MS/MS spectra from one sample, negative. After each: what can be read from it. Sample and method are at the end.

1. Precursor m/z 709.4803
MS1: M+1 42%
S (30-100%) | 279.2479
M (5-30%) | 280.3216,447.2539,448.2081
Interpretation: Best ion formula, uncertain: C40H70O8P-. A better scan would help confirm this. Retention time: 90.5 min. Energy setting: 35.

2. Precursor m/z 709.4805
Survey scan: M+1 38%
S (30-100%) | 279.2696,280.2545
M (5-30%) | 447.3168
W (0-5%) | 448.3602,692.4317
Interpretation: [M-H]- of C40H71O8P; probably CCCCCC=CCC=CCCCCCCCC(=O)OCC(COP(=O)(O)OC)OC(=O)CCCCCCCC=CCC=CCCCCC or a near isomer. A better scan would help confirm this. Estimated probability 0.70. Retention time: 91.0 min. Energy setting: 35.
Structure candidates for C40H71O8P [M-H]-, most likely first: CCCCC=CCC=CCCCCCCCC(=O)OCC(COP(=O)(O)OCC)OC(=O)CCCCCCCC=CCC=CCCCCC (0.10) | CCCCCC=CCC=CCCCCCCCC(=O)OCC(COP(=O)(O)OC)OC(=O)CCCCCCCC=CCC=CCCCCC (0.05) | something else (0.85)
Peak formulas, by exact mass: 279.2696 C19H35O-

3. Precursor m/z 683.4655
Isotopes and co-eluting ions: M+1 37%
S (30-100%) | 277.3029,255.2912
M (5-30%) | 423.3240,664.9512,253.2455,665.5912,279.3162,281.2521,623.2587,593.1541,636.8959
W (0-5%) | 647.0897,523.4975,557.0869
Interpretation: Ion formula C38H68O8P-; adduct and structure open. A better scan would help confirm this. Much of the strong signal is not assigned to this ion. Retention time: 91.1 min. Energy setting: 35.

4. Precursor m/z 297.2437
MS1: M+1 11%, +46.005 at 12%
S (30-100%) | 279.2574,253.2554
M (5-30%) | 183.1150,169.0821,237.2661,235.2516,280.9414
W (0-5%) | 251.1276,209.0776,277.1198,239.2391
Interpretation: Best ion formula, uncertain: C18H33O3-. Much of the strong signal is not assigned to this ion. Retention time: 91.2 min. Energy setting: 35.

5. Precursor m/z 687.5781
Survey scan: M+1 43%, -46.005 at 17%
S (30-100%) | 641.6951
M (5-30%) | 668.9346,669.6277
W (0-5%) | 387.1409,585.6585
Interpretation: Best ion formula, uncertain: C40H79O8-. Much of the strong signal is not assigned to this ion. Retention time: 91.2 min. Energy setting: 35.

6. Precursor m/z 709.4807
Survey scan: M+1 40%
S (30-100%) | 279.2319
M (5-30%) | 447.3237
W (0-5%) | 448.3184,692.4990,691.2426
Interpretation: [M-H]- of C40H71O8P; a weak lead is CCCCCC=CCC=CCCCCCCCC(=O)OCC(COP(=O)(O)OC)OC(=O)CCCCCCCC=CCC=CCCCCC or something close to it. Estimated probability 0.67. Retention time: 91.4 min. Energy setting: 35.
Structure candidates for C40H71O8P [M-H]-, most likely first: CCCCCC=CCC=CCCCCCCCC(=O)OCC(COP(=O)(O)OC)OC(=O)CCCCCCCC=CCC=CCCCCC (0.25) | something else (0.75)
Peak formulas, by exact mass: 447.3237 C24H48O5P- | 279.2319 C18H31O2-

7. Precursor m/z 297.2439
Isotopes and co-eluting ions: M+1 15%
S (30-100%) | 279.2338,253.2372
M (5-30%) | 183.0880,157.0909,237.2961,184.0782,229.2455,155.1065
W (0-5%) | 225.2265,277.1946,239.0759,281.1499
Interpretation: Likely formula C18H34O3 ([M-H]-, ion C18H33O3-). Much of the strong signal is not assigned to this ion. Retention time: 91.9 min. Energy setting: 35.

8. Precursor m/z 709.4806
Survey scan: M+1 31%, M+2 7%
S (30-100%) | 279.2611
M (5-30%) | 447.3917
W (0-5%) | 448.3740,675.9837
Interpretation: Best ion formula, uncertain: C40H70O8P-. A better scan would help confirm this. Much of the strong signal is not assigned to this ion. Retention time: 91.9 min. Energy setting: 35.

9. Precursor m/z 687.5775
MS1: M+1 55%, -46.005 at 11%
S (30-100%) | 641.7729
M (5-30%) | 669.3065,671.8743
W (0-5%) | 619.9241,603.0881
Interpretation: Best ion formula, uncertain: C40H79O8-. Much of the strong signal is not assigned to this ion. Retention time: 92.1 min. Energy setting: 35.

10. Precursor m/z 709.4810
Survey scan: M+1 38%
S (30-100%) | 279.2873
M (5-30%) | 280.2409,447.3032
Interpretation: Best ion formula, uncertain: C40H70O8P-. A better scan would help confirm this. Much of the strong signal is not assigned to this ion. Retention time: 92.3 min. Energy setting: 35.

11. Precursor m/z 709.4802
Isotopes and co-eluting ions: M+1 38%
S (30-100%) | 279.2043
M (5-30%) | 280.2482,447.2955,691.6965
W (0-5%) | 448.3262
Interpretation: Best ion formula, uncertain: C40H70O8P-. A better scan would help confirm this. Much of the strong signal is not assigned to this ion. Retention time: 92.8 min. Energy setting: 35.

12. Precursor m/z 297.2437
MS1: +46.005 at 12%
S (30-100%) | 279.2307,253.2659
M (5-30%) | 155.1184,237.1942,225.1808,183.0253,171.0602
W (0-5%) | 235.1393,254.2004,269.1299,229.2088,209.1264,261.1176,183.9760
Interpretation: Best ion formula, uncertain: C18H33O3-. Retention time: 92.9 min. Energy setting: 35.

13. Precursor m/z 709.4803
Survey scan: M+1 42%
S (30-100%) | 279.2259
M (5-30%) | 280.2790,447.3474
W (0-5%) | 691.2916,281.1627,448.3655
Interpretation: [M-H]- of C40H71O8P; a weak lead is CCCCCC=CCC=CCCCCCCCC(=O)OCC(COP(=O)(O)OC)OC(=O)CCCCCCCC=CCC=CCCCCC or something close to it. A better scan would help confirm this. Estimated probability 0.69. Retention time: 93.3 min. Energy setting: 35.
Structure candidates for C40H71O8P [M-H]-, most likely first: CCCCC=CCC=CCCCCCCCC(=O)OCC(COP(=O)(O)OCC)OC(=O)CCCCCCCC=CCC=CCCCCC (0.07) | CCCCCC=CCC=CCCCCCCCC(=O)OCC(COP(=O)(O)OC)OC(=O)CCCCCCCC=CCC=CCCCCC (0.04) | something else (0.89)
Peak formulas, by exact mass: 447.3474 C28H47O4-

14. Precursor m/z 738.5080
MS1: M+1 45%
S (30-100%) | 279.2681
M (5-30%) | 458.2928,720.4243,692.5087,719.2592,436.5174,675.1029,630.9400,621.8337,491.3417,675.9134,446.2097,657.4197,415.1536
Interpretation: Best ion formula, uncertain: C41H73NO8P-. Estimated probability 0.54. Retention time: 93.4 min. Energy setting: 35.
Peak formulas, by exact mass: 458.2928 C27H40NO5- | 415.1536 C19H28O8P- | 279.2681 C19H35O-

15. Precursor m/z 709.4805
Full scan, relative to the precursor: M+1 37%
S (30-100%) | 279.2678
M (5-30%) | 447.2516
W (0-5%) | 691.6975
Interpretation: Best ion formula, uncertain: C40H70O8P-. A better scan would help confirm this. Retention time: 93.8 min. Energy setting: 35.

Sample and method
Mass spectrometer: LTQ-FT (Thermo Fisher Scientific)
Sample metadata: a blank or control run
Project: LC-MS analysis of parsley
